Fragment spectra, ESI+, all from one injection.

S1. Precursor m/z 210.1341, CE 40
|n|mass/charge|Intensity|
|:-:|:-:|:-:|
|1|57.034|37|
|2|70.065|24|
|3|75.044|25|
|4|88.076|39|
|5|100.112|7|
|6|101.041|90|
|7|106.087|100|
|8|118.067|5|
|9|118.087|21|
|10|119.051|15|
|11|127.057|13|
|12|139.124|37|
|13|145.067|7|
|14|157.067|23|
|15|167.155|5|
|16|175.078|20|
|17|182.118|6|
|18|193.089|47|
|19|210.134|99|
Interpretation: Likely bis-tris, OCCN(CCO)C(CO)(CO)CO (C8H19NO5, [M+H]+). Class: Organonitrogen compounds. This scan alone may not settle the call. Estimated probability 0.81. The spectrum may be mixed. Elutes at 261 s.
Assigned peaks: 57.034 = C3H5O+; 70.065 = C4H8N+; 75.044 = C3H7O2+; 88.076 = C4H10NO+; 100.112 = C6H14N+; 106.087 = C4H12NO2+ (piece *N(CCO)CCO); 118.087 = C5H12NO2+ (C3H8O3 lost); 210.134 = C8H20NO5+ precursor
Chance of each structure for C8H19NO5 [M+H]+: bis-tris, OCCN(CCO)C(CO)(CO)CO, p=0.81; none of these, p=0.19

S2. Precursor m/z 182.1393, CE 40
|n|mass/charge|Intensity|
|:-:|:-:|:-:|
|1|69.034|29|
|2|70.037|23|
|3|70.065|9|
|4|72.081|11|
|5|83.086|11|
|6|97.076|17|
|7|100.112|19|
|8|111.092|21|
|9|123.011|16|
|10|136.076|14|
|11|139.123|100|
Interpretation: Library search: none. No confident formula. Low-mass fragments fit 139.123 C8H15N2+, 111.092 C6H11N2+, 97.076 C5H9N2+. The spectrum may be mixed. Elutes at 261 s.

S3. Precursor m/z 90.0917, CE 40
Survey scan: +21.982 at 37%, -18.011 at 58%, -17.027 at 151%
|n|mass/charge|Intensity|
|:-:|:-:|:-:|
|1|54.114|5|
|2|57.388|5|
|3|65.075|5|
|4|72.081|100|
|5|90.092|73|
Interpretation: Likely formula C4H11NO ([M+H]+, ion C4H12NO+). This scan alone may not settle the call. Estimated probability 0.73. Elutes at 261 s.
Assigned peaks: 72.081 = C4H10N+ (H2O lost); 90.092 = C4H12NO+ precursor
Chance of each structure for C4H11NO [M+H]+: Dimethylethanolamine, CN(C)CCO, p=0.37; 2-(ethylamino)ethanol, CCNCCO, p=0.07; N-methylpropan-1-amine oxide, CCC[NH+](C)[O-], p=0.06; none of these, p=0.50

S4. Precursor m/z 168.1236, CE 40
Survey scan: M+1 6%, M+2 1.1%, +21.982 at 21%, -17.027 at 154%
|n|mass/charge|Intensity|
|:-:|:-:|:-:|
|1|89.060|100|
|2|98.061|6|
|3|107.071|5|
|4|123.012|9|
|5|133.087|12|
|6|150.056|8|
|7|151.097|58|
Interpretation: [M+NH4]+ of C6H14O4; a weak lead is Triethylene glycol, OCCOCCOCCO or something close to it. Class: Organooxygen compounds. Estimated probability 0.52. Elutes at 262 s.
Assigned peaks: 89.060 = C4H9O2+ (C2H9NO2 lost); 107.071 = C4H11O3+ (C2H7NO lost); 133.087 = C6H13O3+ (H2O + NH3 lost); 151.097 = C6H15O4+ (NH3 lost)
Chance of each structure for C6H14O4 [M+NH4]+: Triethylene glycol, OCCOCCOCCO, p=0.49; none of these, p=0.51

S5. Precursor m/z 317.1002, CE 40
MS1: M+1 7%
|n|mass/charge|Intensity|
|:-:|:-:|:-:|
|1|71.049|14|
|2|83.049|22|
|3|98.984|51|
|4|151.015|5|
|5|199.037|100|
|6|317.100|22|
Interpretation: Likely formula C10H21O9P ([M+H]+, ion C10H22O9P+). Class: Organic phosphoric acids and derivatives. Estimated probability 0.84. Elutes at 262 s.
Assigned peaks: 71.049 = C4H7O+; 83.049 = C5H7O+; 98.984 = H4O4P+; 151.015 = C4H8O4P+; 199.037 = C5H12O6P+; 317.100 = C10H22O9P+ precursor
Chance of each structure: O=P(O)(OCC(CO)(CO)CO)OCC1(CO)COC1 as [M+H]+ (in silico), p=0.05; O=P1(OCC(CO)(CO)CO)OCC(CO)(CO)CO1 as [M+H]+ (in silico), p=0.04; O=P(O)(OCC(CO)(CO)CO)OCC(CO)(CO)CO as [M+H-H2O]+, p=0.04; none of these, p=0.87

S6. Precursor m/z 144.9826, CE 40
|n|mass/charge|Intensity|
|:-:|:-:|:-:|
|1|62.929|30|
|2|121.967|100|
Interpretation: Likely inorganic or metal-containing ion. Estimated probability 0.80. Elutes at 264 s.

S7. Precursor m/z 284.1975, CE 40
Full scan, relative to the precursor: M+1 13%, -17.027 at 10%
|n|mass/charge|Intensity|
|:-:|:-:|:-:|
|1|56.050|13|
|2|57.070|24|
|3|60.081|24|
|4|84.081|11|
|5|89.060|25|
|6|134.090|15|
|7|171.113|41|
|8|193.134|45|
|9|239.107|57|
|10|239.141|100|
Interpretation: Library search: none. No confident formula. Precursor loses C3H9NO2 to 193.134. Low-mass fragments fit 89.060 C4H9O2+, 84.081 C5H10N+, 60.081 C3H10N+, 57.070 C4H9+, 56.050 C3H6N+. Elutes at 265 s.

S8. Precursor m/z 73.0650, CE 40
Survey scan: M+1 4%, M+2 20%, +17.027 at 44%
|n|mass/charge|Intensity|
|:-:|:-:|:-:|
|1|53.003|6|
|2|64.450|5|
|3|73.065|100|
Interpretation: The ion is C4H9O+. This scan alone may not settle the call. Elutes at 266 s.

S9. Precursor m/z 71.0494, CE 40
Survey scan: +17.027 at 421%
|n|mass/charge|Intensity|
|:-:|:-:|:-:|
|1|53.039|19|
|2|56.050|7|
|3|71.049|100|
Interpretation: Likely formula C4H6O ([M+H]+, ion C4H7O+). This scan alone may not settle the call. Estimated probability 0.81. Elutes at 266 s.
Assigned peaks: 53.039 = C4H5+ (H2O lost); 71.049 = C4H7O+ precursor
Chance of each structure for C4H6O [M+H]+: Methyl vinyl ketone, C=CC(C)=O, p=0.26; Methacrolein, C=C(C)C=O, p=0.05; none of these, p=0.69

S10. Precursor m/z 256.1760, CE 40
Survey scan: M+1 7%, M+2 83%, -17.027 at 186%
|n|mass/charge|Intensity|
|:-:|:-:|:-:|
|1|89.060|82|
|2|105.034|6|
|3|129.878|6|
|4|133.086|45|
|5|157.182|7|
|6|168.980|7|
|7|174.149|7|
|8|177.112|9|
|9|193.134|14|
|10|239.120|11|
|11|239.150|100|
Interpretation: [M+NH4]+ of C10H22O6; probably pentaethylene glycol, OCCOCCOCCOCCOCCO or a near isomer. Class: Organooxygen compounds. Estimated probability 0.73. Elutes at 266 s.
Assigned peaks: 89.060 = C4H9O2+; 105.034 = C7H5O+; 133.086 = C6H13O3+; 174.149 = C9H20NO2+ (CH6O4 lost); 177.112 = C8H17O4+ (C2H9NO2 lost); 239.150 = C10H23O6+ (NH3 lost)
Chance of each structure for C10H22O6 [M+NH4]+: pentaethylene glycol, OCCOCCOCCOCCOCCO, p=0.44; none of these, p=0.56

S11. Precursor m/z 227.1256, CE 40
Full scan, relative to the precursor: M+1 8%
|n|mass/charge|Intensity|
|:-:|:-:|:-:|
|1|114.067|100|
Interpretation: The ion is C8H15N6O2+. Estimated probability 0.99. Elutes at 267 s.
Assigned peaks: 114.067 = C4H8N3O+

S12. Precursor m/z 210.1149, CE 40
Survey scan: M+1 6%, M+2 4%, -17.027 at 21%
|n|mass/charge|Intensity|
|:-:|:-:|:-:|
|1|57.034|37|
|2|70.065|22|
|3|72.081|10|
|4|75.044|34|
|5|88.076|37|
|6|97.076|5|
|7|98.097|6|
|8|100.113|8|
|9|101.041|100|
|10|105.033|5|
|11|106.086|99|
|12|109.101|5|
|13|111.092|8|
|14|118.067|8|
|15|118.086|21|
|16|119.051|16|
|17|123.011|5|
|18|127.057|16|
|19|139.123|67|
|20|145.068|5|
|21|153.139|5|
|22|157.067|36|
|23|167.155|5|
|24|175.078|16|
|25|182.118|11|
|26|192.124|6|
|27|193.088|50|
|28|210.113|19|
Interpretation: Tentative composition C11H16NO3+. Elutes at 267 s.

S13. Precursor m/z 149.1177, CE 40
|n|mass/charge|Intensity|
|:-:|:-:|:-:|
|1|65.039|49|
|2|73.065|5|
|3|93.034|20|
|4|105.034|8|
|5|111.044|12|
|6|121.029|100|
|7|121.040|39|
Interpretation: Tentative composition C7H17O3+. The spectrum may be mixed. Elutes at 267 s.

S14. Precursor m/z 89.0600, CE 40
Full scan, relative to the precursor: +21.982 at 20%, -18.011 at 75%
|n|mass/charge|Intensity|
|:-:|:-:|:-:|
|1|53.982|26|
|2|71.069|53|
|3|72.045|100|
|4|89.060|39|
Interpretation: Tentative composition C4H9O2+. Possibly formed in the source. Elutes at 267 s.

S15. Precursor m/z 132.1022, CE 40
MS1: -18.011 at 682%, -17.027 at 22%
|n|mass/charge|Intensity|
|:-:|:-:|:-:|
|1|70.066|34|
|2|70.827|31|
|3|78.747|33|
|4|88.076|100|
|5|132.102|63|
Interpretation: The ion is C6H14NO2+. This scan alone may not settle the call. Estimated probability 0.97. Elutes at 267 s.
Assigned peaks: 70.066 = C4H8N+ (C2H6O2 lost); 88.076 = C4H10NO+ (C2H4O lost); 132.102 = C6H14NO2+ precursor

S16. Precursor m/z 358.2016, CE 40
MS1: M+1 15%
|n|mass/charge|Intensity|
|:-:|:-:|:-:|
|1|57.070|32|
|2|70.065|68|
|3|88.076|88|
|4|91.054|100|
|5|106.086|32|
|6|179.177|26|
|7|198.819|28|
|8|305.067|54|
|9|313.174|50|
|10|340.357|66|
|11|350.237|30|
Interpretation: Tentative composition C21H28NO4+. This scan alone may not settle the call. Estimated probability 0.83. Elutes at 269 s.
Assigned peaks: 57.070 = C4H9+; 70.065 = C4H8N+; 88.076 = C4H10NO+; 91.054 = C7H7+; 106.086 = C4H12NO2+

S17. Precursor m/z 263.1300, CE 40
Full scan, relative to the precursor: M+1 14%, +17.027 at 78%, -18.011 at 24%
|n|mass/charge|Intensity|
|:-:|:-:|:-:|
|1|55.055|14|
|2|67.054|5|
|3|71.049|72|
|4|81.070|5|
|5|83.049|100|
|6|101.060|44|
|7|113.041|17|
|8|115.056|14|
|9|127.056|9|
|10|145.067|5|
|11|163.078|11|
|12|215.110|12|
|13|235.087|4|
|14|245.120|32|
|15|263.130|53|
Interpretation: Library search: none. No confident formula. Precursor loses H2O to 245.120. Low-mass fragments fit 101.060 C5H9O2+, 83.049 C5H7O+, 81.070 C6H9+, 71.049 C4H7O+, 55.055 C4H7+. Elutes at 269 s.

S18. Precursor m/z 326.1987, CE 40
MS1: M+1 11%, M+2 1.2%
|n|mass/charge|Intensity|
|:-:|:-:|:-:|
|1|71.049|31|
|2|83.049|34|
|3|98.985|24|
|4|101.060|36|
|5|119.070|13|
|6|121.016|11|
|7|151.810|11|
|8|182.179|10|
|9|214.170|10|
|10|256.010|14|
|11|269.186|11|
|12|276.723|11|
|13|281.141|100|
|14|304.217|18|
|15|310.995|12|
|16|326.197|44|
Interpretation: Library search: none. No confident formula. Precursor loses C2H7N to 281.141. Low-mass fragments fit 101.060 C5H9O2+, 83.049 C5H7O+, 71.049 C4H7O+. Elutes at 270 s.

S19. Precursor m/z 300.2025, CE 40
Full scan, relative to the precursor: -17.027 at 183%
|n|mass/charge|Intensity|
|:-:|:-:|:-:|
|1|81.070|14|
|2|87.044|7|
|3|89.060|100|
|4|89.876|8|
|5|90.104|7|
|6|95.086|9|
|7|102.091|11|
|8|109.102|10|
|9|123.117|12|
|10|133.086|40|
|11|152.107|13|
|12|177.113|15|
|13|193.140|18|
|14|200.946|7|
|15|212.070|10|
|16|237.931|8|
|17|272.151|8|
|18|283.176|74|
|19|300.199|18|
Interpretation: [M+NH4]+ of C12H26O7; probably Hexaethylene glycol, OCCOCCOCCOCCOCCOCCO or a near isomer. Class: Organooxygen compounds. Estimated probability 0.72. Elutes at 271 s.
Assigned peaks: 81.070 = C6H9+; 87.044 = C4H7O2+; 89.060 = C4H9O2+; 95.086 = C7H11+; 109.102 = C8H13+; 123.117 = C9H15+; 133.086 = C6H13O3+; 152.107 = C9H14NO+; 283.176 = C12H27O7+ (NH3 lost); 300.199 = C12H30NO7+ precursor
Chance of each structure for C12H26O7 [M+NH4]+: Hexaethylene glycol, OCCOCCOCCOCCOCCOCCO, p=0.39; none of these, p=0.61

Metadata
Mass spectrometer: Thermo Q Exactive HF-X Orbitrap
Run type: pooled QC
Method: positive ion data-dependent MS/MS
Sample: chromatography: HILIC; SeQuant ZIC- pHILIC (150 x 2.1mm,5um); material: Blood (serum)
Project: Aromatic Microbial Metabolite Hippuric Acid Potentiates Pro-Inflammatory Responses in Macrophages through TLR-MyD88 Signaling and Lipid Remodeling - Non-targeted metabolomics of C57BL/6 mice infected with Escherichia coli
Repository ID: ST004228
